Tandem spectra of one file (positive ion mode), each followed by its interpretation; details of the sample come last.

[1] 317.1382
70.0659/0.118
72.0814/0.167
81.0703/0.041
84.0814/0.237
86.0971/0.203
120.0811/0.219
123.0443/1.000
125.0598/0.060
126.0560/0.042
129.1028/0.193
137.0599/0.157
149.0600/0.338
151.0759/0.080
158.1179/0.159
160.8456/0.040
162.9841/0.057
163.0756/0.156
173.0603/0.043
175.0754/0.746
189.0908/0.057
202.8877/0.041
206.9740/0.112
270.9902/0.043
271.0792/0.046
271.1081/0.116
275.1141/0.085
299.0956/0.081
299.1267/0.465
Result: Low-mass fragments fit 158.1179 C8H16NO2+, 151.0759 C9H11O2+, 129.1028 C6H13N2O+, 125.0598 C7H9O2+, 123.0443 C7H7O2+, 120.0811 C8H10N+, 86.0971 C5H12N+, 84.0814 C5H10N+, 72.0814 C4H10N+. Often a marker: 120.0811 (phenylalanine immonium), 86.0971 (leucine or isoleucine immonium), 84.0814 (lysine or pipecolate immonium); isomers are possible. No formula scored well. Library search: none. Retention 2.4 min.

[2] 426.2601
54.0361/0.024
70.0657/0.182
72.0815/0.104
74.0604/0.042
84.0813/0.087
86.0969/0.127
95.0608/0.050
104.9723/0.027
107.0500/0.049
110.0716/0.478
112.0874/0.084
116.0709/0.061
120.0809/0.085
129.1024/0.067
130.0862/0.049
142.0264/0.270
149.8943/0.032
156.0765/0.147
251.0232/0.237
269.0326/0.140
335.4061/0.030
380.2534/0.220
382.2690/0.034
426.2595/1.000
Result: Low-mass fragments fit 156.0765 C6H10N3O2+, 130.0862 C6H12NO2+, 129.1024 C6H13N2O+, 120.0809 C8H10N+, 116.0709 C5H10NO2+, 112.0874 C5H10N3+, 110.0716 C5H8N3+, 95.0608 C5H7N2+, 86.0969 C5H12N+, 84.0813 C5H10N+, 74.0604 C3H8NO+, 72.0815 C4H10N+, 70.0657 C4H8N+. Often a marker: 120.0809 (phenylalanine immonium), 110.0716 (histidine immonium), 86.0969 (leucine or isoleucine immonium); isomers are possible. No formula scored well. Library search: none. Retention 2.8 min.

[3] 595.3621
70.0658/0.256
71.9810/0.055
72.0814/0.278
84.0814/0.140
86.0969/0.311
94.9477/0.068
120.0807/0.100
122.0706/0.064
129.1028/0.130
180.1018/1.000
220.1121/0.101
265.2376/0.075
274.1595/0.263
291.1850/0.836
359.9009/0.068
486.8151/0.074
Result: Low-mass fragments fit 129.1028 C6H13N2O+, 120.0807 C8H10N+, 86.0969 C5H12N+, 84.0814 C5H10N+, 72.0814 C4H10N+, 70.0658 C4H8N+. Often a marker: 86.0969 (leucine or isoleucine immonium), 70.0658 (proline immonium); isomers are possible. No formula scored well. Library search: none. Retention 2.8 min.

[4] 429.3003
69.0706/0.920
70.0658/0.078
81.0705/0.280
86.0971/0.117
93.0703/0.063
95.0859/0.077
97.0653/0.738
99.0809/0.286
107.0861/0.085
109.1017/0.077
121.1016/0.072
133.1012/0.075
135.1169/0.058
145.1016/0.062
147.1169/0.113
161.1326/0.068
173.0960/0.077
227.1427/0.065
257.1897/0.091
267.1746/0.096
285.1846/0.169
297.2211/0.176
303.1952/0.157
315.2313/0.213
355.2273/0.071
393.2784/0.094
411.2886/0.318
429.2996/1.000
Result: Low-mass fragments fit 161.1326 C12H17+, 147.1169 C11H15+, 145.1016 C11H13+, 135.1169 C10H15+, 133.1012 C10H13+, 121.1016 C9H13+, 109.1017 C8H13+, 107.0861 C8H11+, 99.0809 C6H11O+, 97.0653 C6H9O+, 95.0859 C7H11+, 93.0703 C7H9+, 86.0971 C5H12N+, 81.0705 C6H9+, 70.0658 C4H8N+, 69.0706 C5H9+. No formula scored well. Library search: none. Retention 2.8 min.

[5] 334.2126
55.0550/0.026 (C4H7+)
70.0657/0.022
83.0861/0.076 (C6H11+)
84.0814/0.031 (C5H10N+)
85.0499/0.013
86.0971/0.022
104.9753/0.013
108.0812/0.113 (C7H10N+)
116.8640/0.011
120.0813/0.023 (C8H10N+)
126.0914/0.068 (C7H12NO+)
134.0961/0.027 (C9H12N+)
145.0646/0.016
149.1070/0.019
150.0912/0.054 (C9H12NO+)
166.0866/0.062 (C9H12NO2+)
168.1018/0.255 (C9H14NO2+)
173.0967/0.028 (C12H13O+)
174.0999/0.047
191.1179/0.131 (C11H15N2O+)
192.1011/0.022
194.1048/0.074 (C10H14N2O2+•)
208.1232/0.015
209.1285/0.561 (C11H17N2O2+)
236.2931/0.016
303.1711/0.028 (C17H23N2O3+)
310.8526/0.018
334.2122/1.000 (precursor)
Result: Best ion formula, uncertain: C18H28N3O3+. Another ion of the same compound would help confirm this. Retention 2.8 min.

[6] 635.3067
52.9291/0.063
70.0657/0.136 (C4H8N+)
72.0816/0.117 (C4H10N+)
83.0863/0.071 (C6H11+)
86.0969/0.147 (C5H12N+)
89.0374/0.075
108.0806/0.063 (C7H10N+)
185.1768/0.078 (C9H21N4+)
266.2806/0.072
343.1284/1.000 (C18H19N2O5+)
510.2233/0.924 (C27H32N3O7+)
525.4749/0.078
635.3018/0.214 (precursor)
Result: Ion C34H43N4O8+, likely [M+H]+ of C34H42N4O8; structure open. Class: Tetrapyrroles and derivatives. Retention 3.4 min.

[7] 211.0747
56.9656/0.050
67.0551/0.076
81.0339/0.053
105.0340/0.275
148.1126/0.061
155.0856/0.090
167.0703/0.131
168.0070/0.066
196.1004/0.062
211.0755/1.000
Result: Best ion formula, uncertain: C14H11O2+. Retention 3.4 min.

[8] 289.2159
81.0705/0.061 (C6H9+)
93.0701/0.046 (C7H9+)
95.0860/0.059 (C7H11+)
105.0704/0.031 (C8H9+)
107.0858/0.056 (C8H11+)
109.1015/0.046 (C8H13+)
133.0642/0.040 (C9H9O+)
133.1010/0.033 (C10H13+)
143.0861/0.034 (C11H11+)
145.1012/0.045 (C11H13+)
147.0806/0.031 (C10H11O+)
147.1161/0.037 (C11H15+)
149.0600/0.044 (C9H9O2+)
159.1169/0.068 (C12H15+)
161.1328/0.055 (C12H17+)
171.1165/0.047 (C13H15+)
173.1326/0.030 (C13H17+)
193.1226/0.031 (C12H17O2+)
197.1320/0.041
207.1381/0.060 (C13H19O2+)
213.1640/0.043 (C16H21+)
215.1436/0.032 (C15H19O+)
227.1807/0.045 (C17H23+)
229.1345/0.036
245.1902/0.031 (C17H25O+)
253.1945/0.149 (C19H25+)
271.2050/0.168 (C19H27O+)
289.2157/1.000 (precursor)
Result: Ion C19H29O2+, likely [M+H]+ of C19H28O2; structure open. Class: Steroids and steroid derivatives. Retention 3.8 min.

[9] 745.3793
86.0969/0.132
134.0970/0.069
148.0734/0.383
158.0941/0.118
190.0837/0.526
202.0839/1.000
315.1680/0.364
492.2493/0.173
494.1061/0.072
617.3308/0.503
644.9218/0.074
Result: Low-mass fragments fit 134.0970 C9H12N+, 86.0969 C5H12N+. No formula scored well. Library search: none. Retention 4.0 min.

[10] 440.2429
55.0549/0.043 (C4H7+)
81.0341/0.315 (C5H5O+)
83.0861/0.083 (C6H11+)
95.0499/0.043 (C6H7O+)
107.0859/0.057 (C8H11+)
117.0706/0.044 (C9H9+)
124.0760/0.036 (C7H10NO+)
126.0917/0.108 (C7H12NO+)
135.0806/0.039 (C9H11O+)
143.0859/0.038 (C11H11+)
145.1012/0.040 (C11H13+)
148.0765/0.037 (C9H10NO+)
157.1012/0.051 (C12H13+)
161.1318/0.039 (C12H17+)
162.0907/0.038 (C10H12NO+)
173.0966/0.051 (C12H13O+)
177.0545/0.069 (C10H9O3+)
235.1484/0.047 (C18H19+)
270.1854/0.064 (C18H24NO+)
277.1592/0.040 (C20H21O+)
281.1534/0.067 (C19H21O2+)
284.1655/0.040 (C18H22NO2+)
315.1722/0.049
352.2269/0.638 (C23H30NO2+)
358.1989/0.060
382.2006/0.224 (C23H28NO4+)
422.2321/0.054 (C26H32NO4+)
440.2432/1.000 (precursor)
Result: The ion is C26H34NO5+. This scan alone may not settle the call. Retention 4.1 min.

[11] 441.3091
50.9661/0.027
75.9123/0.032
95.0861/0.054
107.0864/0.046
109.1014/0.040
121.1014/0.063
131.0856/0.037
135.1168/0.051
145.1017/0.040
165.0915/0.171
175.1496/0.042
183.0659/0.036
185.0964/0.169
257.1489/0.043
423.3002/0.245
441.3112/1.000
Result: Neutral losses: H2O to 423.3002. Low-mass fragments fit 165.0915 C10H13O2+, 145.1017 C11H13+, 135.1168 C10H15+, 131.0856 C10H11+, 121.1014 C9H13+, 109.1014 C8H13+, 95.0861 C7H11+. Tentative formulas, best first: C20H46N2O6P+ (score 0.13, explains 80%). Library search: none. Retention 4.5 min.

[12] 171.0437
72.0450/0.072
73.0291/0.021
83.0861/0.028
89.0713/0.083
115.0545/0.621 (C9H7+)
129.0698/0.031
143.0492/0.366 (C10H7O+)
143.0855/0.082
147.9449/0.029
156.0934/0.070
171.0440/1.000 (precursor)
Result: The ion is C11H7O2+. This scan alone may not settle the call. Retention 4.6 min.

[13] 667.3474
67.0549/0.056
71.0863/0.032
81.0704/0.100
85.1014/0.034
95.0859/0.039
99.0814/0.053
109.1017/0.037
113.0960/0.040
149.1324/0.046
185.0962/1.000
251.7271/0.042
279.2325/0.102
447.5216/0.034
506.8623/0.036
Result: Tentative formulas, best first: C38H51O10+ (score 0.65, explains 74%). If right, neutral C38H50O10, [M+H]+. If C38H51O10+: fragments: 279.2325 C18H31O2+, 185.0962 C13H13O+, 149.1324 C11H17+, 113.0960 C7H13O+, 99.0814 C6H11O+, 81.0704 C6H9+, 67.0549 C5H7+. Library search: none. Retention 5.3 min.

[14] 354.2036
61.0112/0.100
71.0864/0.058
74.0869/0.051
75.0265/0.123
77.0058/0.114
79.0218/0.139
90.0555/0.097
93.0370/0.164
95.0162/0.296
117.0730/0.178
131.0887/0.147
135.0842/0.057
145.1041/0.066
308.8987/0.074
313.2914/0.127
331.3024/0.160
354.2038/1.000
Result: The ion is C20H29NNaO3+. Another ion of the same compound would help confirm this. Some main peaks are unassigned, so the spectrum may be mixed. Retention 5.3 min.

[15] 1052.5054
60.0706/0.044
67.9557/0.049
70.0658/0.604 (C4H8N+)
104.0533/0.117 (C4H10NS+)
120.0812/0.322 (C8H10N+)
130.0660/0.074 (C9H8N+)
152.8889/0.062
159.0918/0.192 (C10H11N2+)
175.0859/0.063 (C10H11N2O+)
217.1338/1.000 (C13H17N2O+)
231.1162/0.104
245.1288/0.894
258.1596/0.140 (C15H20N3O+)
286.1554/0.117
306.1595/0.073
333.8336/0.066
334.1539/0.098
376.1707/0.117
392.1967/0.198
813.2375/0.071
831.5621/0.085
Result: Ion C55H74N9O8S2+, likely [M+H]+ of C55H73N9O8S2; structure open. Class: Carboxylic acids and derivatives. Retention 5.6 min.
Structure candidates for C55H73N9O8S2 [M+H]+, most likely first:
13% CCC(C)C1NC(=O)C(CCSC)NC(=O)C(C(C)C)NC(=O)C(Cc2c[nH]c3ccccc23)NC(=O)C(Cc2ccccc2)NC(=O)C(Cc2ccccc2)NC(=O)C2CCCN2C(=O)C(CCSC)NC1=O (in silico)
4% CSCCC1N=C(O)C(CC(C)C)N=C(O)C(CCSC)N=C(O)C(C(C)C)N=C(O)C(Cc2c[nH]c3ccccc23)N=C(O)C(Cc2ccccc2)N=C(O)C(Cc2ccccc2)N=C(O)C2CCCN2C1=O
83% other

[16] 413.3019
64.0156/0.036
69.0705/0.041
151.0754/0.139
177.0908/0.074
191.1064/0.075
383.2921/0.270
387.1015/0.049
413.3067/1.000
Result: Neutral losses: CH2O to 383.2921. Low-mass fragments fit 69.0705 C5H9+. Tentative formulas, best first: C25H42NaO3+ (score 0.33, explains 89%). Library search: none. Retention 6.1 min.

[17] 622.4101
58.0097/0.053
109.1010/0.078 (C8H13+)
175.1485/0.090 (C13H19+)
185.0962/0.258 (C13H13O+)
195.1374/0.084 (C12H19O2+)
201.1637/0.077 (C15H21+)
231.1016/0.162 (C14H15O3+)
275.2019/0.056 (C18H27O2+)
282.1689/0.064
309.2865/0.118
321.2553/0.081
343.9561/0.062
357.2789/1.000 (C24H37O2+)
562.2513/0.079
592.5336/0.069
Result: Ion C38H56NO6+, likely [M+NH4]+ of C38H52O6; structure open. Class: Steroids and steroid derivatives. This scan alone may not settle the call. Retention 6.7 min.

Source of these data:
Organism: Homo sapiens
Acquired on: Q Exactive
This injection: method: C18 reverse phase, ESI positive, Q Exactive; clinical group: rheumatoid arthritis; time: visit T3; treatment: anti-inflammatory diet; material: feces; extract: methanol-water (1:1)
Data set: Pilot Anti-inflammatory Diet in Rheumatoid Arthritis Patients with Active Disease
Keywords: rheumatoid arthritis, diet
Accession: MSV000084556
